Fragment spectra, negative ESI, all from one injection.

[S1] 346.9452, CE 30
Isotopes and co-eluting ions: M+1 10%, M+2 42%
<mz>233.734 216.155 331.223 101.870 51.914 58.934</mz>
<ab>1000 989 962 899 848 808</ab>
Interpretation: Likely inorganic or metal-containing ion. Estimated probability 0.65. Elutes at 7.9 min.

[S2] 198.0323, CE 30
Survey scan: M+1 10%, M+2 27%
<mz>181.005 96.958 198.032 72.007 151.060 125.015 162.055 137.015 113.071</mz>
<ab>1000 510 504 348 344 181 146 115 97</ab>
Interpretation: [M-H]- of C9H10ClNO2; best candidate, uncertain: 2-Chloro-phenylalanine, NC(Cc1ccccc1Cl)C(=O)O. Estimated probability 0.51. Elutes at 7.6 min.
Structure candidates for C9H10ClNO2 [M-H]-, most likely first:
  51% 2-Chloro-phenylalanine, NC(Cc1ccccc1Cl)C(=O)O
  10% Fenclonine, NC(Cc1ccc(Cl)cc1)C(=O)O
  6% 3-chloro-phenylalanine, NC(Cc1cccc(Cl)c1)C(=O)O
  33% something else
Assigned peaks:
  m/z 198.032 precursor
  m/z 181.005 C9H6ClO2- loss of NH3
  m/z 162.055 C9H8NO2- loss of HCl
  m/z 137.015 C8H6Cl- loss of CH3NO2
  m/z 125.015 C7H6Cl- loss of C2H3NO2
  m/z 72.007 C2H2NO2-

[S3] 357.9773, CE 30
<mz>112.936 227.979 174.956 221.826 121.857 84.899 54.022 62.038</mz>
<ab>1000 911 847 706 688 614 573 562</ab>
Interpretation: Likely inorganic or metal-containing ion. Estimated probability 0.65. Elutes at 7.9 min.

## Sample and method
Source: Mus musculus
Mass spectrometer: Thermo Q Exactive Orbitrap
Study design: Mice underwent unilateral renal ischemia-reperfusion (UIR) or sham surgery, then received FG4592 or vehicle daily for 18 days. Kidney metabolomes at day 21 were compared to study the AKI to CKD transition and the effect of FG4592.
Method: negative mode
Treatment: sham surgery
Material: kidney
Strain: C57BL/6
Time: day 21 after surgery
Study: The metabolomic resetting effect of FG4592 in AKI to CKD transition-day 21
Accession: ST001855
